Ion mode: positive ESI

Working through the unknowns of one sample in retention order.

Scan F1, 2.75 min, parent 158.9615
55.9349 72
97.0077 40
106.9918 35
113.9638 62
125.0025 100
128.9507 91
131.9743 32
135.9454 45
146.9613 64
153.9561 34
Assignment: Reads as inorganic or metal-containing ion. (p = 0.80)

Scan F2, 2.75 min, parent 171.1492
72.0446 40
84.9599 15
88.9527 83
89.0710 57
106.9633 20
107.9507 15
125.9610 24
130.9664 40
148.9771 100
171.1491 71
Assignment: C9H19N2O+; most likely C9H18N2O as [M+H]+. No structure assigned. Some main peaks are unassigned, so the spectrum may be mixed.

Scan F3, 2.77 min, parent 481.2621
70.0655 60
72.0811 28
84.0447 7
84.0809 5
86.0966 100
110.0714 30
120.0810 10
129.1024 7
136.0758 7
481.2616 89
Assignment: C21H38N4NaO7+; most likely C21H38N4O7 as [M+Na]+. No structure assigned. Another ion of the same compound would help confirm this. (p = 0.78).
Fragment ions: m/z 70.0655 C4H8N+; m/z 72.0811 C4H10N+; m/z 84.0447 C4H6NO+; m/z 84.0809 C5H10N+; m/z 86.0966 C5H12N+; m/z 110.0714 C5H8N3+; m/z 120.0810 C8H10N+; m/z 129.1024 C6H13N2O+; m/z 136.0758 C8H10NO+; m/z 481.2616 precursor

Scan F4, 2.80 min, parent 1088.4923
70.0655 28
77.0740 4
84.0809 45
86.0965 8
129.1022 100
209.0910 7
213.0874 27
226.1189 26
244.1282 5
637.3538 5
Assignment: Small ions: 129.1022 C6H13N2O+, 86.0965 C5H12N+, 84.0809 C5H10N+, 70.0655 C4H8N+. Possible markers: 84.0809 (lysine or pipecolate immonium), 70.0655 (proline immonium).

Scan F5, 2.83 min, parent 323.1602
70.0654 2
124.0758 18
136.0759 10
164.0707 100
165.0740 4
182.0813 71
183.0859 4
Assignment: Tentative composition C16H23N2O5+. (p = 0.51).
Fragment ions: m/z 124.0758 C7H10NO+ (C9H13NO4 lost); m/z 136.0759 C8H10NO+ (C8H13NO4 lost); m/z 164.0707 C9H10NO2+ (C7H13NO3 lost); m/z 182.0813 C9H12NO3+ (C7H11NO2 lost)

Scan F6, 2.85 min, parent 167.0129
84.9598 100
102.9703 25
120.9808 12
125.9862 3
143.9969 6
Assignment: Reads as inorganic or metal-containing ion. (p = 0.80)

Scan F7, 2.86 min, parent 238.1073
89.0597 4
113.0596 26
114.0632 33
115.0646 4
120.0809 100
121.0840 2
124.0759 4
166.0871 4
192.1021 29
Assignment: Tentatively N-lactoyl-phenylalanine, CC(O)C(=O)NC(Cc1ccccc1)C(=O)O (C12H15NO4, [M+H]+). Class: Carboxylic acids and derivatives. (p = 0.67).
Possible structures for C12H15NO4 [M+H]+ (probability): 0.67 N-lactoyl-phenylalanine, CC(O)C(=O)NC(Cc1ccccc1)C(=O)O; 0.33 other
Fragment ions: m/z 89.0597 C4H9O2+ (C8H7NO2 lost); m/z 113.0596 C6H9O2+ (C6H7NO2 lost); m/z 120.0809 C8H10N+ (C4H6O4 lost); m/z 124.0759 C7H10NO+ (C5H6O3 lost); m/z 192.1021 C11H14NO2+ (CH2O2 lost)

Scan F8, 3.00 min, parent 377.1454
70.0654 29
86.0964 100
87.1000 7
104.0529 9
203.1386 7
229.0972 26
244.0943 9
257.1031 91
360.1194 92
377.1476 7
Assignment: Candidate ion formulas, none certain: C17H21N4O6+ (78% of fragment height). If right, neutral C17H20N4O6, [M+H]+. If C17H21N4O6+: main product ions: 360.1194 C17H18N3O6+, 229.0972 C13H13N2O2+, 86.0964 C5H12N+, 70.0654 C4H8N+. Mass differences fit NH3 to 360.1194.

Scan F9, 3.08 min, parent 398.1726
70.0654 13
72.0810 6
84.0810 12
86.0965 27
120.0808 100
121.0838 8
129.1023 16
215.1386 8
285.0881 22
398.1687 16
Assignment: C16H29N3NaO5S+; most likely C16H29N3O5S as [M+Na]+. No structure assigned. Another ion of the same compound would help confirm this. (p = 0.76).
Fragment ions: m/z 70.0654 C4H8N+; m/z 72.0810 C4H10N+; m/z 84.0810 C5H10N+; m/z 86.0965 C5H12N+; m/z 120.0808 C8H10N+; m/z 129.1023 C6H13N2O+; m/z 215.1386 C10H19N2O3+ (C6H10NNaO2S lost); m/z 285.0881 C10H18N2NaO4S+ (C6H11NO lost); m/z 398.1687 precursor

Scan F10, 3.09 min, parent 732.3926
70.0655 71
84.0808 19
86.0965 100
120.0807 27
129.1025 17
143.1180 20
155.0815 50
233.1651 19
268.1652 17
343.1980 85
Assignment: Small ions: 155.0815 C7H11N2O2+, 143.1180 C7H15N2O+, 129.1025 C6H13N2O+, 120.0807 C8H10N+, 86.0965 C5H12N+, 84.0808 C5H10N+, 70.0655 C4H8N+. Possible markers: 120.0807 (phenylalanine immonium), 86.0965 (leucine or isoleucine immonium), 84.0808 (lysine or pipecolate immonium).

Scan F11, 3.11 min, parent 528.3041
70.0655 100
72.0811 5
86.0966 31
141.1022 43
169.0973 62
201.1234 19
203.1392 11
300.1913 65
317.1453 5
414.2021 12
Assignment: C24H42N5O8+; most likely C24H41N5O8 as [M+H]+. No structure assigned. Class: Polypeptides. (p = 0.87).
Fragment ions: m/z 70.0655 C4H8N+; m/z 72.0811 C4H10N+; m/z 86.0966 C5H12N+; m/z 141.1022 C7H13N2O+; m/z 169.0973 C8H13N2O2+; m/z 201.1234 C9H17N2O3+; m/z 203.1392 C9H19N2O3+; m/z 300.1913 C14H26N3O4+; m/z 317.1453 C12H21N4O6+; m/z 414.2021 C22H28N3O5+ (C2H14N2O3 lost)

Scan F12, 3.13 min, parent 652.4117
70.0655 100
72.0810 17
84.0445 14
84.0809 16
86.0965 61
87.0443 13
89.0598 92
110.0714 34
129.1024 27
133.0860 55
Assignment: Tentative composition C28H62NO15+. This spectrum alone may not be enough to confirm it. (p = 0.67).
Fragment ions: m/z 87.0443 C4H7O2+; m/z 89.0598 C4H9O2+; m/z 133.0860 C6H13O3+

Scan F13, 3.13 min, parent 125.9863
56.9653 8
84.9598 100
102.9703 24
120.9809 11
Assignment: Likely calcium adduct ion: CaC3H4NO2+. (p = 0.65)

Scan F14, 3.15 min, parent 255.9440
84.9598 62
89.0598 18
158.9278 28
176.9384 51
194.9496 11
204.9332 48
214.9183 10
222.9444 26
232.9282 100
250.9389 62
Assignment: Reads as inorganic or metal-containing ion. (p = 0.80)

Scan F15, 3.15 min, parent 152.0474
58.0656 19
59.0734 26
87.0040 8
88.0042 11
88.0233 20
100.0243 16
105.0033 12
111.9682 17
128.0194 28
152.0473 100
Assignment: The ion is C6H11KNO+. Another ion of the same compound would help confirm this.

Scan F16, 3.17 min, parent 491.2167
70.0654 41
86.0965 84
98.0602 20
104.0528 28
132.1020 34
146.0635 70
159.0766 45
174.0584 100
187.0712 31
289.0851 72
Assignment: Tentative composition C20H35N4O8S+. This spectrum alone may not be enough to confirm it. (p = 0.71).
Fragment ions: m/z 70.0654 C4H8N+; m/z 86.0965 C5H12N+; m/z 98.0602 C5H8NO+; m/z 104.0528 C4H10NS+; m/z 132.1020 C6H14NO2+; m/z 146.0635 C6H12NOS+; m/z 159.0766 C6H11N2O3+; m/z 174.0584 C7H12NO2S+; m/z 187.0712 C7H11N2O4+; m/z 289.0851 C11H17N2O5S+

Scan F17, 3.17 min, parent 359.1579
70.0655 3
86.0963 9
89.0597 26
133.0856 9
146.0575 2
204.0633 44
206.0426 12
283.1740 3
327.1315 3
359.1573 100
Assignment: Tentative composition C17H24N2NaO5+. (p = 0.66).
Fragment ions: m/z 70.0655 C4H8N+; m/z 86.0963 C5H12N+; m/z 146.0575 C7H9NNaO+; m/z 204.0633 C9H11NNaO3+ (C8H13NO2 lost); m/z 206.0426 C8H9NNaO4+ (C9H15NO lost); m/z 327.1315 C16H20N2NaO4+ (CH4O lost); m/z 359.1573 precursor

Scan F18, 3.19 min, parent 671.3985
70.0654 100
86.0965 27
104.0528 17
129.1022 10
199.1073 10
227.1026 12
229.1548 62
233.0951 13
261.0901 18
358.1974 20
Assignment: Small ions: 129.1022 C6H13N2O+, 86.0965 C5H12N+, 70.0654 C4H8N+. Possible markers: 86.0965 (leucine or isoleucine immonium), 70.0654 (proline immonium).

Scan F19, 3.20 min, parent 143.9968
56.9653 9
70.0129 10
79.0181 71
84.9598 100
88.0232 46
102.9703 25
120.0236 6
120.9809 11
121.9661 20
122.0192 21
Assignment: Reads as inorganic or metal-containing ion. A better scan would help confirm this. (p = 0.78)

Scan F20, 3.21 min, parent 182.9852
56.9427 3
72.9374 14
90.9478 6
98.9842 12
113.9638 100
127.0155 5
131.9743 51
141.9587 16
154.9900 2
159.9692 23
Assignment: Reads as inorganic or metal-containing ion. (p = 0.80)

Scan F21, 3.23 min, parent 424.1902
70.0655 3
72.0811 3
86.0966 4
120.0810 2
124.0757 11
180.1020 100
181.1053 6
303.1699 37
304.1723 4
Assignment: Candidate ion formulas, none certain: C20H30N3O5S+ (100% of fragment height). If right, neutral C20H29N3O5S, [M+H]+. If C20H30N3O5S+: fragments: 303.1699 C17H23N2O3+, 180.1020 C10H14NO2+, 124.0757 C7H10NO+, 86.0966 C5H12N+.

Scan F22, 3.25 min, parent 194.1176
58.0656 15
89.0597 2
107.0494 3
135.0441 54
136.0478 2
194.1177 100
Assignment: Tentatively (4-carboxyphenyl)methyl-trimethylazanium, C[N+](C)(C)Cc1ccc(C(=O)O)cc1 (C11H16NO2, [M]+). (p = 0.58).
Possible structures for C11H16NO2 [M]+ (probability): 0.58 (4-carboxyphenyl)methyl-trimethylazanium, C[N+](C)(C)Cc1ccc(C(=O)O)cc1; 0.06 (3-carboxyphenyl)methyl-trimethylazanium, C[N+](C)(C)Cc1cccc(C(=O)O)c1; 0.36 other
Fragment ions: m/z 58.0656 C3H8N+ (C8H8O2 lost); m/z 107.0494 C7H7O+ (C4H9NO lost); m/z 135.0441 C8H7O2+ (C3H9N lost); m/z 194.1177 precursor

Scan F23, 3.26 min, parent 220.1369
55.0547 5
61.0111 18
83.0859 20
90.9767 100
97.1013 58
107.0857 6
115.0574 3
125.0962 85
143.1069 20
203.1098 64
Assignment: The ion is C10H22NO2S+. (p = 0.96).
Fragment ions: m/z 55.0547 C4H7+ (C6H15NO2S lost); m/z 61.0111 C2H5S+ (C8H17NO2 lost); m/z 83.0859 C6H11+ (C4H11NO2S lost); m/z 97.1013 C7H13+ (C3H9NO2S lost); m/z 107.0857 C8H11+ (C2H11NO2S lost); m/z 125.0962 C8H13O+ (C2H9NOS lost); m/z 143.1069 C8H15O2+ (C2H7NS lost); m/z 203.1098 C10H19O2S+ (NH3 lost)

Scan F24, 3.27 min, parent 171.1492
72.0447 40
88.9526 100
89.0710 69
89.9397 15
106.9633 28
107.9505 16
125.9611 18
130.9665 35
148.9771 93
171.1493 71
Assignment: The ion is C9H19N2O+. A better scan would help confirm this. Some main peaks are unassigned, so the spectrum may be mixed.

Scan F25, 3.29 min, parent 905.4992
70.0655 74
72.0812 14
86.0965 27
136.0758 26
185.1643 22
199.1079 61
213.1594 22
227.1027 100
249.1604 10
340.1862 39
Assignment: Small ions: 136.0758 C8H10NO+, 86.0965 C5H12N+, 72.0812 C4H10N+, 70.0655 C4H8N+. Possible markers: 136.0758 (tyrosine immonium), 86.0965 (leucine or isoleucine immonium), 70.0655 (proline immonium).

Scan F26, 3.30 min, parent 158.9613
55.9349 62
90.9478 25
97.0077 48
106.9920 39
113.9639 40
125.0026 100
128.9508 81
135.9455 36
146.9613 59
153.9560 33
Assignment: Reads as inorganic or metal-containing ion. (p = 0.80)

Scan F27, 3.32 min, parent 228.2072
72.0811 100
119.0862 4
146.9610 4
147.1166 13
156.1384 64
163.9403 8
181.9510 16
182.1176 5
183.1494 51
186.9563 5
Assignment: Tentative composition C12H26N3O+. (p = 0.58).
Fragment ions: m/z 72.0811 C4H10N+ (C8H16N2O lost); m/z 119.0862 C9H11+ (C3H15N3O lost); m/z 156.1384 C9H18NO+ (C3H8N2 lost); m/z 183.1494 C10H19N2O+ (C2H7N lost)

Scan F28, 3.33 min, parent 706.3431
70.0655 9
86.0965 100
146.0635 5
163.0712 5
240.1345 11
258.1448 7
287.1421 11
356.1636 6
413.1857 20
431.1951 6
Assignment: Small ions: 86.0965 C5H12N+, 70.0655 C4H8N+. Possible markers: 86.0965 (leucine or isoleucine immonium).

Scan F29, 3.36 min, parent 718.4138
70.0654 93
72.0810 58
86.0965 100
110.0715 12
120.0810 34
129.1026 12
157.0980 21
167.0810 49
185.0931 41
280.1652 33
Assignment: C35H56N7O9+; most likely C35H55N7O9 as [M+H]+. No structure assigned. (p = 0.72).
Fragment ions: m/z 70.0654 C4H8N+; m/z 72.0810 C4H10N+; m/z 86.0965 C5H12N+; m/z 110.0715 C5H8N3+; m/z 120.0810 C8H10N+; m/z 129.1026 C6H13N2O+; m/z 157.0980 C7H13N2O2+; m/z 167.0810 C8H11N2O2+; m/z 185.0931 C8H13N2O3+; m/z 280.1652 C14H22N3O3+

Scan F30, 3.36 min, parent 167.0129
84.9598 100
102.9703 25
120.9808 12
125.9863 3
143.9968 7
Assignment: Reads as inorganic or metal-containing ion. (p = 0.80)

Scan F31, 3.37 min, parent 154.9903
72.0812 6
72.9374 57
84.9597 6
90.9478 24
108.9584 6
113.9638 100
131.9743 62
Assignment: Reads as inorganic or metal-containing ion. (p = 0.80)

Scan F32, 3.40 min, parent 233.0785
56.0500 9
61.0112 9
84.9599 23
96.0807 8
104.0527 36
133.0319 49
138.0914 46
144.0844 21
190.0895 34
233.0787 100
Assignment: Reads as inorganic or metal-containing ion. A better scan would help confirm this. (p = 0.78)

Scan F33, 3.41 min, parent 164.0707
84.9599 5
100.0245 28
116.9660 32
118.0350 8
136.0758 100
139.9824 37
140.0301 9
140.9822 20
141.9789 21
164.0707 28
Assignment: The ion is C9H10NO2+. Another ion of the same compound would help confirm this. Some main peaks are unassigned, so the spectrum may be mixed.

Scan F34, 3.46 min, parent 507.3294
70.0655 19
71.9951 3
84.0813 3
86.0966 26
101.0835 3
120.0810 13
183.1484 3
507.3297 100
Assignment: Small ions: 120.0810 C8H10N+, 86.0966 C5H12N+, 84.0813 C5H10N+, 70.0655 C4H8N+. Possible markers: 120.0810 (phenylalanine immonium), 86.0966 (leucine or isoleucine immonium), 70.0655 (proline immonium).
